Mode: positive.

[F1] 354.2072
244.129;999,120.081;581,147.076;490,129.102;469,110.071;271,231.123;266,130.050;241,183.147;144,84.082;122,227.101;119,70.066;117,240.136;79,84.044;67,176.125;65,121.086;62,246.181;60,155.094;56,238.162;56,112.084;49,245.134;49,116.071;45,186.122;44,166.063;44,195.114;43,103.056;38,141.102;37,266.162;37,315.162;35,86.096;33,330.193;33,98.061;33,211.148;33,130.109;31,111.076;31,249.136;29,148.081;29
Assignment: Small ions: 129.102 C6H13N2O+, 120.081 C8H10N+, 110.071 C5H8N3+. Commonly read as 120.081 (phenylalanine immonium), 110.071 (histidine immonium), though other structures fit. Elutes at 46 s.

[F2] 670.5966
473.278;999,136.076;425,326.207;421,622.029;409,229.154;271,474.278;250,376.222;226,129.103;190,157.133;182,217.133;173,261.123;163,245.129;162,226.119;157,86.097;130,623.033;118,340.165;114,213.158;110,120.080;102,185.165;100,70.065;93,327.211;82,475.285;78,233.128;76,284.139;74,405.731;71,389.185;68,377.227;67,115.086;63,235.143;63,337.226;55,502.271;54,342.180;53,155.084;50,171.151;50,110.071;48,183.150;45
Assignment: Small ions: 157.133 C8H17N2O+, 136.076 C8H10NO+, 86.097 C5H12N+. Commonly read as 136.076 (tyrosine immonium), though other structures fit. Elutes at 277 s.

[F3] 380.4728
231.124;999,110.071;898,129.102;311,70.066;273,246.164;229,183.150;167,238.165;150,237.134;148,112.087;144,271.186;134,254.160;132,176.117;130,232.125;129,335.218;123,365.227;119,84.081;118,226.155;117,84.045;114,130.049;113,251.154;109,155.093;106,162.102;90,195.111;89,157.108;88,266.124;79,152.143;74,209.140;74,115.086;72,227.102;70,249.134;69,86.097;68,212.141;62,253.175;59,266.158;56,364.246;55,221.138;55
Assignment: Small ions: 129.102 C6H13N2O+, 112.087 C5H10N3+, 110.071 C5H8N3+. Commonly read as 110.071 (histidine immonium), though other structures fit. Elutes at 28 s.

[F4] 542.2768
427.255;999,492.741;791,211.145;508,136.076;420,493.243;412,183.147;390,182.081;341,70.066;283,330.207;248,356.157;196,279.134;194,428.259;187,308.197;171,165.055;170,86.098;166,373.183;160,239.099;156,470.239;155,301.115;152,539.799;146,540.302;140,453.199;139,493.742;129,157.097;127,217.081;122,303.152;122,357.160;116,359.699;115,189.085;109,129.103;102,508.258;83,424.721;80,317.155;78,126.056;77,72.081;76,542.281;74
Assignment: Small ions: 157.097 C7H13N2O2+, 136.076 C8H10NO+, 72.081 C4H10N+. Commonly read as 136.076 (tyrosine immonium), though other structures fit. Elutes at 217 s.

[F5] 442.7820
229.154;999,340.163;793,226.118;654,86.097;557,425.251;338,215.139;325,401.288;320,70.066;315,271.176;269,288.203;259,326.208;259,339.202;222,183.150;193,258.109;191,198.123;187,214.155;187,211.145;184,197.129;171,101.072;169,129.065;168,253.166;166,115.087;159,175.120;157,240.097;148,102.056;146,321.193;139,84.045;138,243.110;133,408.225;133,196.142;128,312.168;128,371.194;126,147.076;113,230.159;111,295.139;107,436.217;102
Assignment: Small ions: 115.087 C5H11N2O+, 86.097 C5H12N+. Commonly read as 86.097 (leucine or isoleucine immonium), though other structures fit. Elutes at 253 s.

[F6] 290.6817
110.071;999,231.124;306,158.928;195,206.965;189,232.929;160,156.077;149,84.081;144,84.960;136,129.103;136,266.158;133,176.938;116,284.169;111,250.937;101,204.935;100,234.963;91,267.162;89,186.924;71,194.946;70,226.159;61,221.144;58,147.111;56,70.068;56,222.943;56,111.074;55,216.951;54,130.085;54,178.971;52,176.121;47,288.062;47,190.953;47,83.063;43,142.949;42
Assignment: Small ions: 84.081 C5H10N+. Elutes at 13 s.

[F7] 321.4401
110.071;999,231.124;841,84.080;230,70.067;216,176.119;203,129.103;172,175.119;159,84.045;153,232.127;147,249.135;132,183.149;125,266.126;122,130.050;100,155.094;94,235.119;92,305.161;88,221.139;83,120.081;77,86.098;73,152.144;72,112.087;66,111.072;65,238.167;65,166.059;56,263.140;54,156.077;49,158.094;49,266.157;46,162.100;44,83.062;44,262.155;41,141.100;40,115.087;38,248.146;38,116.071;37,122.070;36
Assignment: Small ions: 120.081 C8H10N+, 110.071 C5H8N3+, 84.045 C4H6NO+. Commonly read as 110.071 (histidine immonium), 84.045 (glutamate or glutamine fragment), though other structures fit. Elutes at 27 s.

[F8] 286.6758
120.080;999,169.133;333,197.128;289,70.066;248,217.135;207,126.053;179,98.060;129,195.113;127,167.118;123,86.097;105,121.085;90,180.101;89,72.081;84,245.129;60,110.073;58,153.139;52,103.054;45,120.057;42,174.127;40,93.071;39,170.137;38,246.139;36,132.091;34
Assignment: Small ions: 86.097 C5H12N+. Elutes at 261 s.

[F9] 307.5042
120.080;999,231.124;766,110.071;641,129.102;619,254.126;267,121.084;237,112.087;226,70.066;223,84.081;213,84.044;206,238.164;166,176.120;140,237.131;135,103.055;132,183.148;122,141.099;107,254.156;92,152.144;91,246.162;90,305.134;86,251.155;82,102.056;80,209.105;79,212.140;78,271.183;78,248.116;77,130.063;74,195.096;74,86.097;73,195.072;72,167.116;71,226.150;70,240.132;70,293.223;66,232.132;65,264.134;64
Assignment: Small ions: 84.081 C5H10N+, 84.044 C4H6NO+. Commonly read as 84.081 (lysine or pipecolate immonium), 84.044 (glutamate or glutamine fragment), though other structures fit. Elutes at 189 s.

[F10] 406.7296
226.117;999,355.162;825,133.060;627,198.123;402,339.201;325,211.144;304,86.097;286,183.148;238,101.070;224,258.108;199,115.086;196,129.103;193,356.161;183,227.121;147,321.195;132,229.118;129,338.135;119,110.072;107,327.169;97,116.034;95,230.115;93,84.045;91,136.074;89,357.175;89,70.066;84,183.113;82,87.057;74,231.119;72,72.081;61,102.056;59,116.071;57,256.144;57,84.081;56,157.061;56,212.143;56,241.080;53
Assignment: Small ions: 116.071 C5H10NO2+, 116.034 C4H6NO3+, 84.045 C4H6NO+. Elutes at 214 s.

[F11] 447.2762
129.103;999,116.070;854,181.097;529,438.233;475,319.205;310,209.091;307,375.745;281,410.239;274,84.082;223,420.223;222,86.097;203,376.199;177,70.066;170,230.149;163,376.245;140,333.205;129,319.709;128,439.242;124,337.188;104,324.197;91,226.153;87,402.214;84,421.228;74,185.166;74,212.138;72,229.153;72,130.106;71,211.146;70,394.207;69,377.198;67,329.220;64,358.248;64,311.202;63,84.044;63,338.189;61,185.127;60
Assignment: Small ions: 129.103 C6H13N2O+, 116.070 C5H10NO2+, 84.044 C4H6NO+. Elutes at 204 s.

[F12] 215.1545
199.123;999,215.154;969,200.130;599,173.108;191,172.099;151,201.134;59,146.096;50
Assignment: Ion C14H19N2+, likely [M+H]+ of C14H18N2; structure open. Elutes at 262 s.

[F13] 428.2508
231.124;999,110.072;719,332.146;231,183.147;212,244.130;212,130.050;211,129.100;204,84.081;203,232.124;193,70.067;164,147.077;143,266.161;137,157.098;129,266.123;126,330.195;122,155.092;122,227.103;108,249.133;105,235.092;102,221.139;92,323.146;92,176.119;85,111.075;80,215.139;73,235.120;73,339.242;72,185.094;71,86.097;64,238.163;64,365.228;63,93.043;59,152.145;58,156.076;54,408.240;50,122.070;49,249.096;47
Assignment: Small ions: 147.077 C5H11N2O3+, 130.050 C5H8NO3+, 110.072 C5H8N3+. Commonly read as 110.072 (histidine immonium), though other structures fit. Elutes at 28 s.

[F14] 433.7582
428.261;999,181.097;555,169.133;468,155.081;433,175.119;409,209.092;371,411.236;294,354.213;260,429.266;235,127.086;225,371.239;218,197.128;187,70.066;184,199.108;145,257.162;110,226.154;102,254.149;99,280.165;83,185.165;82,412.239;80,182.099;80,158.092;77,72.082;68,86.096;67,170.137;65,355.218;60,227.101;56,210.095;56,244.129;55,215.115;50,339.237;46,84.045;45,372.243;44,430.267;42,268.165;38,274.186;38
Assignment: Small ions: 169.133 C9H17N2O+, 155.081 C7H11N2O2+, 127.086 C6H11N2O+. Elutes at 208 s.

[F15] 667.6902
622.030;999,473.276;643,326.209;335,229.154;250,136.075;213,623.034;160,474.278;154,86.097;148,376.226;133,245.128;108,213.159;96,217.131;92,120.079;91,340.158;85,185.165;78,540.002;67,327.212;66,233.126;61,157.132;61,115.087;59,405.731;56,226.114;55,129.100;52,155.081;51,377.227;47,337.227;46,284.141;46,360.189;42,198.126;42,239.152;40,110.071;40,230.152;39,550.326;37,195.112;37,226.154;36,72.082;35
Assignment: Small ions: 155.081 C7H11N2O2+, 115.087 C5H11N2O+. Elutes at 277 s.

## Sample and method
Source given for the study: food metagenome
MS platform: maXis
Study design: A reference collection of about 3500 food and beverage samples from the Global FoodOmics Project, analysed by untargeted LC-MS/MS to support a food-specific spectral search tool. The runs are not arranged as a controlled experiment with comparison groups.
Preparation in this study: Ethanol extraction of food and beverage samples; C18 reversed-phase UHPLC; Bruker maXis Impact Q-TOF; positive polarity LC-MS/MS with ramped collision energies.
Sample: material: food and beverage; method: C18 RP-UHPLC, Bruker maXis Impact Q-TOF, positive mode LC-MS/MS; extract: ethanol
Project: Global Foodomics dataset 3500
